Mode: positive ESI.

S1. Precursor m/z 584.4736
74.0597 (3), 87.0435 (4, C4H7O2+), 89.0594 (100, C4H9O2+), 95.0851 (4), 109.1010 (3), 133.0858 (55, C6H13O3+), 177.1125 (9, C8H17O4+), 179.1801 (3), 197.1899 (21, C13H25O+), 221.1393 (4), 283.1767 (4), 327.2016 (4), 371.2281 (41, C16H35O9+)
Tentatively CCCCCCCCCCCCCCOCCOCCOCCOCCOCCOCCOCCOCCO or a related isomer (C30H62O9, [M+NH4]+). Likely class: Organooxygen compounds. (p = 0.58). Eluted at 573 s.
Ranked candidates for C30H62O9 [M+NH4]+: CCCCCCCCCCCCCCOCCOCCOCCOCCOCCOCCOCCOCCO, p=0.58; none of these, p=0.42

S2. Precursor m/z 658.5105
87.0439 (8, C4H7O2+), 89.0595 (100, C4H9O2+), 133.0859 (61, C6H13O3+), 177.1126 (13, C8H17O4+), 183.1749 (6, C12H23O+), 283.1747 (3), 459.2813 (27, C20H43O11+)
Likely formula C33H68O11 ([M+NH4]+, ion C33H72NO11+). Likely class: Organooxygen compounds. (p = 0.78). Eluted at 574 s.
Ranked candidates for C33H68O11 [M+NH4]+: C13-Alcohol-10-ethoxylate, CCCCCCCCCCCCCOCCOCCOCCOCCOCCOCCOCCOCCOCCOCCO, p=0.23; CCCCCCCCCCCC(C)OCCOCCOCCOCCOCCOCCOCCOCCOCCOCCO, p=0.20; CC(C)CCCCCCCCCCOCCOCCOCCOCCOCCOCCOCCOCCOCCOCCO, p=0.05; none of these, p=0.52

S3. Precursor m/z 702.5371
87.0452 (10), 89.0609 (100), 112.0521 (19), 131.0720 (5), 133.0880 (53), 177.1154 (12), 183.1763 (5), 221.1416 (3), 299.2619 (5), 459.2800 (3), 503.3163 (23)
Best ion formula, uncertain: C35H76NO12+. Eluted at 574 s.

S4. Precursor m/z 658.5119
87.0438 (9, C4H7O2+), 89.0595 (100, C4H9O2+), 133.0858 (68, C6H13O3+), 177.1125 (11, C8H17O4+), 183.1749 (3), 459.2811 (29, C20H43O11+)
Likely formula C33H68O11 ([M+NH4]+, ion C33H72NO11+). Likely class: Organooxygen compounds. (p = 0.78). Eluted at 578 s.
Ranked candidates for C33H68O11 [M+NH4]+: C13-Alcohol-10-ethoxylate, CCCCCCCCCCCCCOCCOCCOCCOCCOCCOCCOCCOCCOCCOCCO, p=0.23; CCCCCCCCCCCC(C)OCCOCCOCCOCCOCCOCCOCCOCCOCCOCCO, p=0.20; CC(C)CCCCCCCCCCOCCOCCOCCOCCOCCOCCOCCOCCOCCOCCO, p=0.05; none of these, p=0.52

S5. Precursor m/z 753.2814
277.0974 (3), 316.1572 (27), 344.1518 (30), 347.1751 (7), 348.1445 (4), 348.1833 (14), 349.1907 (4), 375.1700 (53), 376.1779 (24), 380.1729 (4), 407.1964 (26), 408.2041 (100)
Ranked ion formulas (unconfirmed): C45H41N2O9+ 0.22. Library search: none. Eluted at 578 s.

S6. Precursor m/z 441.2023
74.0598 (100, C3H8NO+), 75.0633 (4), 88.0755 (25, C4H10NO+), 118.0861 (34, C5H12NO2+), 132.1019 (20, C6H14NO2+), 316.1579 (7), 344.1526 (4), 361.1466 (4), 408.2061 (4)
Likely formula C24H28N2O6 ([M+H]+, ion C24H29N2O6+). Likely class: Diazanaphthalenes. A better scan would help confirm this. (p = 0.92). Eluted at 579 s.

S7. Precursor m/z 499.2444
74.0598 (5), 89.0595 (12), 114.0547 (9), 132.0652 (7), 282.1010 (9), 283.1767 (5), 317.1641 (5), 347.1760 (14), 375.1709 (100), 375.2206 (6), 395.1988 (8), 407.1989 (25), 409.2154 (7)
Fragments with one fitting formula: 132.0652 C5H10NO3+, 114.0547 C5H8NO2+, 89.0595 C4H9O2+, 74.0598 C3H8NO+. No confident formula. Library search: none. Eluted at 579 s.

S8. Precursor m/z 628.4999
87.0443 (9, C4H7O2+), 89.0601 (100, C4H9O2+), 109.1012 (5, C8H13+), 133.0867 (61, C6H13O3+), 177.1137 (12), 197.1913 (28), 327.2048 (5), 371.2331 (3), 415.2579 (35)
Best ion formula, uncertain: C32H70NO10+. A better scan would help confirm this. (p = 0.73). Eluted at 580 s.
Ranked candidates for C32H66O10 [M+NH4]+: CCCCCCCCCCCCCCOCCOCCOCCOCCOCCOCCOCCOCCOCCO, p=0.24; none of these, p=0.76

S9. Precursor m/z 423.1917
69.0334 (100, C4H5O+), 129.0546 (56, C6H9O3+), 181.0763 (27, C12H9N2+), 208.0635 (26, C13H8N2O+•), 209.0710 (87, C13H9N2O+), 240.0896 (73, C14H12N2O2+•), 241.0974 (91, C14H13N2O2+), 259.0869 (26, C17H11N2O+), 266.1053 (30, C16H14N2O2+•), 291.1130 (33, C18H15N2O2+), 309.1233 (16, C18H17N2O3+), 315.1494 (22, C21H19N2O+), 319.1079 (17, C19H15N2O3+), 337.1184 (23, C19H17N2O4+ (C5H10O lost)), 355.1285 (20, C19H19N2O5+ (C5H8 lost)), 365.1855 (22, C22H25N2O3+ (C2H2O2 lost)), 393.1805 (17, C23H25N2O4+ (CH2O lost)), 411.1913 (19)
Likely formula C24H26N2O5 ([M+H]+, ion C24H27N2O5+). (p = 0.73). Eluted at 580 s.

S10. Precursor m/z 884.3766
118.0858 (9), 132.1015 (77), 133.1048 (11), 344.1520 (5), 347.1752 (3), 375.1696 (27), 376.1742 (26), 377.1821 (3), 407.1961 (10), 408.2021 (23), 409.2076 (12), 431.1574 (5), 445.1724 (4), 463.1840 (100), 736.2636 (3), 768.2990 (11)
Fragments with one fitting formula: 132.1015 C6H14NO2+, 118.0858 C5H12NO2+. No confident formula. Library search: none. Eluted at 581 s.

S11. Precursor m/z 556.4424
74.0603 (9), 87.0441 (6, C4H7O2+), 89.0602 (100, C4H9O2+), 118.0868 (6), 124.8434 (4), 127.9634 (4), 133.0868 (62, C6H13O3+), 177.1134 (9), 209.1181 (10, C12H17O3+), 237.1138 (8), 248.7528 (4), 327.2044 (5), 387.1214 (5), 415.2572 (23)
[M+NH4]+ of C28H58O9; probably Octaethylene glycol monododecyl ether, CCCCCCCCCCCCOCCOCCOCCOCCOCCOCCOCCOCCO or a near isomer. Likely class: Organooxygen compounds. A better scan would help confirm this. (p = 0.70). Eluted at 582 s.
Ranked candidates for C28H58O9 [M+NH4]+: Octaethylene glycol monododecyl ether, CCCCCCCCCCCCOCCOCCOCCOCCOCCOCCOCCOCCO, p=0.70; none of these, p=0.30

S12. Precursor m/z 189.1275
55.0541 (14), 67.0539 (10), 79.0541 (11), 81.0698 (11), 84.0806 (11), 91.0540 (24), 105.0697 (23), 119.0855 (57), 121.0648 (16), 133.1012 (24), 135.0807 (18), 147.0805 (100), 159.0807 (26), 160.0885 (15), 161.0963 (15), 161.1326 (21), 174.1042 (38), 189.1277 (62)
Mass differences fit CO to 161.1326, C2H4 to 161.0963, C3H6 to 147.0805, C5H8 to 121.0648. Fragments with one fitting formula: 161.1326 C12H17+, 135.0807 C9H11O+, 133.1012 C10H13+, 121.0648 C8H9O+, 119.0855 C9H11+, 105.0697 C8H9+, 91.0540 C7H7+, 81.0698 C6H9+, 79.0541 C6H7+, 67.0539 C5H7+, 55.0541 C4H7+. No confident formula. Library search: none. Eluted at 583 s.

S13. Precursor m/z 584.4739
74.0597 (4), 87.0441 (5, C4H7O2+), 89.0596 (100, C4H9O2+), 95.0854 (3), 133.0860 (67, C6H13O3+), 177.1127 (14, C8H17O4+), 179.1808 (3), 197.1902 (29, C13H25O+), 283.1761 (4), 327.2050 (5), 361.1904 (5), 371.2286 (43, C16H35O9+), 389.1877 (27), 421.2144 (6)
Tentatively CCCCCCCCCCCCCCOCCOCCOCCOCCOCCOCCOCCOCCO or a related isomer (C30H62O9, [M+NH4]+). Likely class: Organooxygen compounds. (p = 0.57). Eluted at 583 s.
Ranked candidates for C30H62O9 [M+NH4]+: CCCCCCCCCCCCCCOCCOCCOCCOCCOCCOCCOCCOCCO, p=0.57; none of these, p=0.43

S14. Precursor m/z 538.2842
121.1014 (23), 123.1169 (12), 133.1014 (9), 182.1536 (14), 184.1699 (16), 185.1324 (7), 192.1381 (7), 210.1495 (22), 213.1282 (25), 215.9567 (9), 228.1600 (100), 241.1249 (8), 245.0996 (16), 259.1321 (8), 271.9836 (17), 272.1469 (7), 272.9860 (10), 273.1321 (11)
Fragments with one fitting formula: 133.1014 C10H13+, 123.1169 C9H15+, 121.1014 C9H13+. No confident formula. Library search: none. Eluted at 583 s.

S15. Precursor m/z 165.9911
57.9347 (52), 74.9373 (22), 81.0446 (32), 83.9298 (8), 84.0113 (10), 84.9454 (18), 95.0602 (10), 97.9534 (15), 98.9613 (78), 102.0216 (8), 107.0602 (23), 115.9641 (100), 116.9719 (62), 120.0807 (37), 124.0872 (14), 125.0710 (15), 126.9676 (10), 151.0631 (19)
Reads as inorganic or metal-containing ion. (p = 0.80). Eluted at 584 s.

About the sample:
Species: Amycolatopsis japonicum
Instrument: Orbitrap ID-X
Preparation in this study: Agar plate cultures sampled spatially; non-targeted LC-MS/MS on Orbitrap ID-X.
Setting: agar plate
Genotype: EDDS gene deletion mutant
Study: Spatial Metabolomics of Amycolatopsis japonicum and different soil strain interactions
Keywords: Amycolatopsis japonicum, Soil bacteria, Metabolic interaction
Repository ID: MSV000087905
